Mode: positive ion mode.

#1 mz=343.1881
* 81.0704 <13%> "C6H9+"
* 83.0861 <47%> "C6H11+"
* 93.0704 <17%> "C7H9+"
* 95.0861 <17%> "C7H11+"
* 98.9847 <83%> "H4O4P+"
* 100.0760 <17%>
* 101.0964 <32%> "C6H13O+"
* 124.9999 <37%> "C2H6O4P+"
* 133.1016 <13%> "C10H13+"
* 143.0105 <75%> "C2H8O5P+"
* 199.0728 <27%> "C6H16O5P+ (loss of C8H16O2)"
* 240.2315 <25%>
* 243.0990 <67%> "C8H20O6P+ (loss of C6H12O)"
* 343.1898 <100%> "C14H32O7P+ precursor"
Annotation: [M+H]+ of C14H31O7P; best candidate, uncertain: bis(2-butoxyethyl) 2-hydroxyethyl phosphate, CCCCOCCOP(=O)(OCCO)OCCOCCCC. Likely class: Organic phosphoric acids and derivatives. Confidence 0.57. RT 8.1 min.
Ranked candidates for C14H31O7P [M+H]+: bis(2-butoxyethyl) 2-hydroxyethyl phosphate, CCCCOCCOP(=O)(OCCO)OCCOCCCC 0.57; CCCCOCCOCCOP(=O)(O)OCCOCCCC (in silico) 0.05; something else 0.38

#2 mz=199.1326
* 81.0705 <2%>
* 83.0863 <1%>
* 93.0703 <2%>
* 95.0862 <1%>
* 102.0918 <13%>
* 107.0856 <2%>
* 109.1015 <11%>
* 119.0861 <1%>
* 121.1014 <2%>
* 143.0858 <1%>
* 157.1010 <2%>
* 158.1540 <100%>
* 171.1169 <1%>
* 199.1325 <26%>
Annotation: Composition C11H19O3+; not identified further. This scan alone may not settle the call. Much of the strong signal is not assigned to this ion. RT 7.9 min.

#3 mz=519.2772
* 93.0707 <1%> "C7H9+"
* 121.1015 <1%> "C9H13+"
* 123.1168 <1%> "C9H15+"
* 140.9608 <1%>
* 183.0994 <1%> "C8H16NaO3+"
* 201.1098 <2%> "C8H18NaO4+"
* 227.1256 <11%> "C10H20NaO4+"
* 245.1363 <3%> "C10H22NaO5+"
* 271.1519 <6%> "C12H24NaO5+"
* 313.2467 <1%>
* 315.1402 <5%>
* 359.1667 <11%>
* 403.1950 <4%> "C17H32NaO9+ (loss of C6H12O2)"
* 519.2775 <100%> "C23H44NaO11+ precursor"
Annotation: Ion C23H44NaO11+, likely [M+Na]+ of C23H44O11; structure open. Another ion of the same compound would help confirm this. Confidence 0.86. RT 7.5 min.

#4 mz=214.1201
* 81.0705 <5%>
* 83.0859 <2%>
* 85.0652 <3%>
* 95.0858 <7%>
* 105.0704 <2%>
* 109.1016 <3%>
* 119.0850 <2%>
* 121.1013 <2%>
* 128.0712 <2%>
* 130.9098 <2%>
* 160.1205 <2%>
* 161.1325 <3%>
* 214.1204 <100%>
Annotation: Small ions: 128.0712 C6H10NO2+, 121.1013 C9H13+, 109.1016 C8H13+, 105.0704 C8H9+, 95.0858 C7H11+, 85.0652 C5H9O+, 83.0859 C6H11+, 81.0705 C6H9+. RT 7.8 min.

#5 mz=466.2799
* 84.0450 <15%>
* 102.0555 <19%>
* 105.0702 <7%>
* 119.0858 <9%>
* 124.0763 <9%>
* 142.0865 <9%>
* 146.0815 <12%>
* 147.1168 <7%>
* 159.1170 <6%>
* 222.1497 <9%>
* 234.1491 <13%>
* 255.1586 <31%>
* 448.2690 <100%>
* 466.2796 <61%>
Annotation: Ion C25H40NO7+, likely [M+H]+ of C25H39NO7; structure open. RT 7.8 min.

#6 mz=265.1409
* 95.0860 <6%> "C7H11+ (loss of C6H11NaO4)"
* 107.0861 <6%> "C8H11+ (loss of C5H11NaO4)"
* 119.0858 <5%> "C9H11+ (loss of C4H11NaO4)"
* 121.1019 <6%> "C9H13+ (loss of C4H9NaO4)"
* 145.1016 <6%> "C11H13+ (loss of C2H9NaO4)"
* 147.1168 <5%> "C11H15+ (loss of C2H7NaO4)"
* 159.1169 <7%> "C12H15+ (loss of CH7NaO4)"
* 192.1385 <12%>
* 205.1224 <7%> "C13H17O2+ (loss of H5NaO2)"
* 219.1380 <6%>
* 229.1222 <6%>
* 247.1330 <8%>
* 247.1693 <11%>
* 265.1413 <100%> "C13H22NaO4+ precursor"
Annotation: Composition C13H22NaO4+; not identified further. Another ion of the same compound would help confirm this. Confidence 0.91. RT 7.8 min.

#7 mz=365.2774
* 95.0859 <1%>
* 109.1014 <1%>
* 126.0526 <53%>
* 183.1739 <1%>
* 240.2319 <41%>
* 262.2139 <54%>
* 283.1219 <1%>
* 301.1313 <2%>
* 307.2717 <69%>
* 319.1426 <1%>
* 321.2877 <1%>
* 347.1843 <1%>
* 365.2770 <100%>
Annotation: Composition C19H38N2NaO3+; not identified further. RT 8.4 min.

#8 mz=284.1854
* 93.0702 <11%> "C7H9+ (loss of C8H17NO4)"
* 95.0497 <23%> "C6H7O+ (loss of C9H19NO3)"
* 105.0340 <43%> "C7H5O+ (loss of C8H21NO3)"
* 113.0598 <15%> "C6H9O2+ (loss of C9H17NO2)"
* 121.1014 <12%> "C9H13+ (loss of C6H13NO4)"
* 161.1326 <11%> "C12H17+ (loss of C3H9NO4)"
* 163.0754 <100%>
* 189.1275 <13%> "C13H17O+ (loss of C2H9NO3)"
* 203.1439 <23%> "C14H19O+ (loss of CH7NO3)"
* 207.1384 <15%> "C13H19O2+ (loss of C2H7NO2)"
* 221.1524 <23%>
* 231.1384 <23%> "C15H19O2+ (loss of 2 H2O + NH3)"
* 249.1484 <39%> "C15H21O3+ (loss of H2O + NH3)"
* 267.1590 <35%> "C15H23O4+ (loss of NH3)"
Annotation: Ion C15H26NO4+, likely [M+NH4]+ of C15H22O4; structure open. Confidence 0.95. RT 7.4 min.

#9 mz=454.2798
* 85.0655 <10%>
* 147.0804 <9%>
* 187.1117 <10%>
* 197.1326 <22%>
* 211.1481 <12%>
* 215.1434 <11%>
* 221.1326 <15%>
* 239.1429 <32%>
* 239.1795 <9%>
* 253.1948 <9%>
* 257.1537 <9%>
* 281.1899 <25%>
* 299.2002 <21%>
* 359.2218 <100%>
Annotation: Ion C24H40NO7+, likely [M+NH4]+ of C24H36O7; structure open. RT 8.2 min.

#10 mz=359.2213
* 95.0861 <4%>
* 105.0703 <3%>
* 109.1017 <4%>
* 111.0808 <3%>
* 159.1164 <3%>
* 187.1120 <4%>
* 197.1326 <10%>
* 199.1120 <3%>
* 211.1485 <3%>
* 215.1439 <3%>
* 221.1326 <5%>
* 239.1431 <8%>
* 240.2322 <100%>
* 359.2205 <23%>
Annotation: Composition C22H31O4+; not identified further. Much of the strong signal is not assigned to this ion. RT 8.3 min.

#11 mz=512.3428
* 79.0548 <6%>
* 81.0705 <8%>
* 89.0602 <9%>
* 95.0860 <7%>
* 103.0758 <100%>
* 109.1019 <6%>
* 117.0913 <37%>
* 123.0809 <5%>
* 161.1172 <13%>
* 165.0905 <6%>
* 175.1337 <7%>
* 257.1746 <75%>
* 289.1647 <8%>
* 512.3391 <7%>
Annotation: Small ions: 123.0809 C8H11O+, 117.0913 C6H13O2+, 109.1019 C8H13+, 103.0758 C5H11O2+, 95.0860 C7H11+, 89.0602 C4H9O2+, 81.0705 C6H9+, 79.0548 C6H7+. RT 8.3 min.

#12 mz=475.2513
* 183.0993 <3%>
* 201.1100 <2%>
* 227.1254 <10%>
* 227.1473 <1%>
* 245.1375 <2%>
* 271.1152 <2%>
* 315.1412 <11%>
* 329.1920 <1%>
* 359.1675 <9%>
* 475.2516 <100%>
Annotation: Composition C21H40NaO10+; not identified further. Another ion of the same compound would help confirm this. RT 7.5 min.

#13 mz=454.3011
* 79.0548 <9%> "C6H7+"
* 81.0705 <12%> "C6H9+"
* 87.0445 <8%> "C4H7O2+"
* 89.0604 <18%> "C4H9O2+"
* 93.0702 <8%> "C7H9+"
* 95.0862 <15%> "C7H11+"
* 103.0757 <100%> "C5H11O2+"
* 105.0704 <11%> "C8H9+"
* 117.0914 <49%> "C6H13O2+"
* 133.0863 <9%> "C6H13O3+"
* 161.1177 <15%> "C8H17O3+"
* 181.1225 <11%> "C11H17O2+"
* 401.2364 <9%>
* 410.1693 <8%>
Annotation: Ion formula probably C21H44NO9+. Confidence 0.58. RT 7.5 min.

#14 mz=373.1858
* 83.0497 <12%> "C5H7O+"
* 90.9766 <2%>
* 101.0601 <11%> "C5H9O2+"
* 105.0698 <2%>
* 111.0444 <30%> "C6H7O2+"
* 127.0754 <5%> "C7H11O2+"
* 129.0548 <13%> "C6H9O3+"
* 147.0650 <3%>
* 155.0703 <54%> "C8H11O3+"
* 173.0809 <100%> "C8H13O4+"
* 183.1017 <3%>
* 227.1270 <7%>
* 240.1505 <3%>
* 245.1381 <4%>
Annotation: Ion C18H29O8+, likely [M+H]+ of C18H28O8; structure open. Confidence 0.86. RT 8.5 min.
Ranked candidates for C18H28O8 [M+H]+: O=C1CCCCC(=O)OCCOC(=O)CCCCC(=O)OCCCCO1 (in silico) 0.12; O=C1CCCCC(=O)OCCCCOC(=O)CCC(=O)OCCCCO1 (in silico) 0.03; something else 0.85

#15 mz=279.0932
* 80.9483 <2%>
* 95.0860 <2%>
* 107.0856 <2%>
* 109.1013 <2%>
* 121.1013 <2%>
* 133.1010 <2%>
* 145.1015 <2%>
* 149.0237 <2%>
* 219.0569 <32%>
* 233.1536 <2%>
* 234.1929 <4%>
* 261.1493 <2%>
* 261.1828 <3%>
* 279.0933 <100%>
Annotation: Ion formula probably C18H16OP+. RT 8.5 min.

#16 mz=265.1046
* 81.0704 <7%> "C6H9+ (loss of C6H9NaO5)"
* 93.0704 <7%> "C7H9+ (loss of C5H9NaO5)"
* 95.0495 <7%> "C6H7O+ (loss of C6H11NaO4)"
* 95.0861 <7%> "C7H11+ (loss of C5H7NaO5)"
* 107.0860 <8%> "C8H11+ (loss of C4H7NaO5)"
* 109.1014 <7%> "C8H13+ (loss of C4H5NaO5)"
* 119.0857 <7%> "C9H11+ (loss of C3H7NaO5)"
* 121.1016 <7%> "C9H13+ (loss of C3H5NaO5)"
* 133.1013 <8%> "C10H13+ (loss of C2H5NaO5)"
* 145.1011 <9%> "C11H13+ (loss of CH5NaO5)"
* 205.1231 <7%>
* 219.1370 <7%>
* 247.1693 <14%>
* 265.1043 <100%> "C12H18NaO5+ precursor"
Annotation: Ion formula probably C12H18NaO5+. Confidence 0.55. RT 8.3 min.

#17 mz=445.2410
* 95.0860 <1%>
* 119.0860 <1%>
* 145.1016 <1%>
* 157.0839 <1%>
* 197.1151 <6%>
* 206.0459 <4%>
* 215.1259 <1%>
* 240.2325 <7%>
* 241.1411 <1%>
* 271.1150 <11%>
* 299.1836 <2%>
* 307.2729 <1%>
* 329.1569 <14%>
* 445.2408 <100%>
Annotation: Ion formula probably C20H38NaO9+. RT 8.3 min.

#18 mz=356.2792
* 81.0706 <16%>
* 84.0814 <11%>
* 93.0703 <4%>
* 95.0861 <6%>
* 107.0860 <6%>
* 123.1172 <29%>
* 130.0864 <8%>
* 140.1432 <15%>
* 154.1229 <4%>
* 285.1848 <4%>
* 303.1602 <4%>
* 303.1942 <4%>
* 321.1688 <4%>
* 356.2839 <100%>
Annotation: Small ions: 154.1229 C9H16NO+, 130.0864 C6H12NO2+, 123.1172 C9H15+, 107.0860 C8H11+, 95.0861 C7H11+, 93.0703 C7H9+, 84.0814 C5H10N+, 81.0706 C6H9+. RT 7.7 min.

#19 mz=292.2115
* 79.0548 <19%> "C6H7+"
* 81.0705 <83%> "C6H9+"
* 95.0860 <16%> "C7H11+ (loss of C7H19NO5)"
* 107.0859 <48%> "C8H11+ (loss of C6H19NO5)"
* 109.0652 <31%> "C7H9O+ (loss of C7H21NO4)"
* 109.1015 <14%> "C8H13+ (loss of C6H17NO5)"
* 124.1123 <8%>
* 126.0915 <5%>
* 135.0805 <10%> "C9H11O+ (loss of C5H19NO4)"
* 152.1070 <12%> "C9H14NO+ (loss of C5H16O4)"
* 153.0910 <16%> "C9H13O2+ (loss of C5H17NO3)"
* 184.1332 <30%>
* 199.1329 <100%> "C11H19O3+ (loss of C3H11NO2)"
* 232.1695 <6%>
Annotation: Ion formula probably C14H30NO5+. Confidence 0.69. RT 7.8 min.

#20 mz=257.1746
* 81.0705 <25%> "C6H9+ (loss of C8H16O4)"
* 93.0703 <21%> "C7H9+ (loss of C7H16O4)"
* 95.0860 <38%> "C7H11+ (loss of C7H14O4)"
* 109.1014 <36%> "C8H13+ (loss of C6H12O4)"
* 119.0858 <50%> "C9H11+ (loss of C5H14O4)"
* 123.0806 <21%> "C8H11O+ (loss of C6H14O3)"
* 133.1012 <23%> "C10H13+ (loss of C4H12O4)"
* 137.0961 <25%> "C9H13O+ (loss of C5H12O3)"
* 175.1482 <90%> "C13H19+ (loss of CH6O4)"
* 185.1322 <24%> "C14H17+ (loss of H8O4)"
* 193.1587 <37%> "C13H21O+ (loss of CH2O2 + H2O)"
* 203.1431 <21%> "C14H19O+ (loss of 3 H2O)"
* 221.1533 <32%> "C14H21O2+ (loss of 2 H2O)"
* 257.1752 <100%> "C14H25O4+ precursor"
Annotation: A weak lead: FA 14:2;O2, C14H24O4, [M+H]+. Confidence 0.65. RT 8.5 min.

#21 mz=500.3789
* 89.0601 <4%> "C4H9O2+"
* 97.0652 <4%>
* 99.0809 <4%>
* 101.0964 <4%>
* 115.0757 <16%> "C6H11O2+"
* 117.0912 <100%> "C6H13O2+"
* 126.0223 <5%>
* 133.0859 <3%>
* 175.1329 <38%> "C9H19O3+"
* 202.0625 <5%>
* 203.0662 <3%>
* 233.1746 <16%> "C12H25O4+"
* 464.2831 <11%>
* 483.3511 <5%>
Annotation: [M+NH4]+ of C24H50O9; probably PPG (8), CC(O)COC(C)COC(C)COC(C)COC(C)COC(C)COC(C)COC(C)CO or a near isomer. Likely class: Organooxygen compounds. Confidence 0.81. RT 7.7 min.
Ranked candidates for C24H50O9 [M+NH4]+: PPG (8), CC(O)COC(C)COC(C)COC(C)COC(C)COC(C)COC(C)COC(C)CO 0.21; something else 0.79

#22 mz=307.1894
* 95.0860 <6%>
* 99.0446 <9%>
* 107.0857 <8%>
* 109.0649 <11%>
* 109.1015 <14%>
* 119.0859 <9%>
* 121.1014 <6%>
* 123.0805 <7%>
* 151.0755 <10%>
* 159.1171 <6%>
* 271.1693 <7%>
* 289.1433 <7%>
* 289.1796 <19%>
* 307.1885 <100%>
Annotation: Precursor loses H2O to 289.1796, 2 H2O to 271.1693. Small ions: 159.1171 C12H15+, 123.0805 C8H11O+, 121.1014 C9H13+, 119.0859 C9H11+, 109.1015 C8H13+, 109.0649 C7H9O+, 107.0857 C8H11+, 99.0446 C5H7O2+, 95.0860 C7H11+. RT 7.8 min.

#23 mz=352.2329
* 83.0498 <5%> "C5H7O+"
* 97.0654 <4%> "C6H9O+"
* 111.0443 <27%> "C6H7O2+"
* 112.1127 <4%> "C7H14N+"
* 115.0757 <11%> "C6H11O2+"
* 117.0913 <67%> "C6H13O2+"
* 129.0547 <7%> "C6H9O3+"
* 143.0703 <12%> "C7H11O3+"
* 161.0811 <6%> "C7H13O4+ (loss of C9H21NO3)"
* 169.0867 <4%>
* 175.1331 <10%> "C9H19O3+ (loss of C7H15NO4)"
* 201.1121 <100%>
* 271.1684 <4%>
* 317.1742 <4%>
Annotation: Ion formula probably C16H34NO7+. Confidence 0.51. RT 8.0 min.

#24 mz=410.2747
* 81.0705 <10%> "C6H9+"
* 89.0603 <17%> "C4H9O2+"
* 95.0861 <10%> "C7H11+"
* 103.0758 <98%> "C5H11O2+"
* 104.0796 <23%>
* 117.0913 <100%> "C6H13O2+"
* 118.0946 <10%>
* 133.0861 <11%> "C6H13O3+"
* 137.0961 <13%> "C9H13O+"
* 161.1172 <12%> "C8H17O3+"
* 187.0966 <12%> "C9H15O4+"
* 199.1328 <10%> "C11H19O3+"
* 243.1591 <98%>
* 375.2355 <10%>
Annotation: Ion formula probably C19H40NO8+. This spectrum alone may not be enough to confirm it. Confidence 0.58. RT 7.4 min.

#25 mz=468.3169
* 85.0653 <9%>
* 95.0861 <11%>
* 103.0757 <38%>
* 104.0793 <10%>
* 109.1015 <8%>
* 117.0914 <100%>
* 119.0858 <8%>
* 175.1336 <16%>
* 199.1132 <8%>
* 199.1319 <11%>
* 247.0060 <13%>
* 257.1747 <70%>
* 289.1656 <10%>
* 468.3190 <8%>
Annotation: Small ions: 119.0858 C9H11+, 117.0914 C6H13O2+, 109.1015 C8H13+, 103.0757 C5H11O2+, 95.0861 C7H11+, 85.0653 C5H9O+. RT 8.2 min.

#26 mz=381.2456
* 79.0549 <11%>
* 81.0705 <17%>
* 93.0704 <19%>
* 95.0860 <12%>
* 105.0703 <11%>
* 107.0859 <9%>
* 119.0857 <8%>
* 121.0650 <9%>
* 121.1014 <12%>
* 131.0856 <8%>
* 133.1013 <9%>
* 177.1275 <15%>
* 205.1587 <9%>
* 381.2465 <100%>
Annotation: Small ions: 133.1013 C10H13+, 131.0856 C10H11+, 121.1014 C9H13+, 121.0650 C8H9O+, 119.0857 C9H11+, 107.0859 C8H11+, 105.0703 C8H9+, 95.0860 C7H11+, 93.0704 C7H9+, 81.0705 C6H9+, 79.0549 C6H7+. Formula candidates: C22H37O3S+ 0.35. RT 8.2 min.

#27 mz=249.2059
* 95.0860 <27%> "C7H11+ (loss of C6H18O4)"
* 97.1016 <22%> "C7H13+ (loss of C6H16O4)"
* 107.0858 <26%> "C8H11+ (loss of C5H18O4)"
* 115.1119 <100%> "C7H15O+ (loss of C6H14O3)"
* 117.0913 <83%> "C6H13O2+ (loss of C7H16O2)"
* 119.0858 <34%> "C9H11+ (loss of C4H18O4)"
* 121.1015 <30%> "C9H13+ (loss of C4H16O4)"
* 133.1012 <35%> "C10H13+ (loss of C3H16O4)"
* 145.1012 <24%>
* 147.1167 <35%> "C11H15+ (loss of C2H14O4)"
* 173.1537 <70%> "C10H21O2+ (loss of C3H8O2)"
* 203.1433 <27%>
* 231.1382 <44%>
* 231.1743 <34%>
Annotation: Ion C13H29O4+, likely [M+H]+ of C13H28O4; structure open. Likely class: Organooxygen compounds. Confidence 0.90. RT 8.0 min.

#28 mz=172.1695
* 116.1072 <23%> "C6H14NO+ (loss of C4H8)"
* 130.1591 <25%> "C8H20N+ (loss of C2H2O)"
* 172.1695 <100%> "C10H22NO+ precursor"
Annotation: Ion C10H22NO+, likely [M+H]+ of C10H21NO; structure open. Likely class: Carboxylic acids and derivatives. Confidence 0.99. RT 8.3 min.
Ranked candidates for C10H21NO [M+H]+: N,N-Dibutylacetamide, CCCCN(CCCC)C(C)=O 0.39; something else 0.61

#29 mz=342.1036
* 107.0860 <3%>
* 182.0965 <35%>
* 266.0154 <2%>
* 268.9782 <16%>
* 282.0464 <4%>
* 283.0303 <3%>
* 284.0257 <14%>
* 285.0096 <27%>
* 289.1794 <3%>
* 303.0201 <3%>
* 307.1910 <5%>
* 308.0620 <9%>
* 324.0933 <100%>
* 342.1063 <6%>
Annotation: Precursor loses H2O to 324.0933. Formula candidates: C21H13FN3O+ 0.54. If right, neutral C21H12FN3O, [M+H]+. RT 7.8 min.

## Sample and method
Source given for the study: environmental samples
Acquired on: Q Exactive
Preparation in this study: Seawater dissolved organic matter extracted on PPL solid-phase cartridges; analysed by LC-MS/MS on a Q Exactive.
Setting: coastal survey (MBHUI)
Material: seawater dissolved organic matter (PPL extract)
Extract: PPL solid phase extraction
Dataset: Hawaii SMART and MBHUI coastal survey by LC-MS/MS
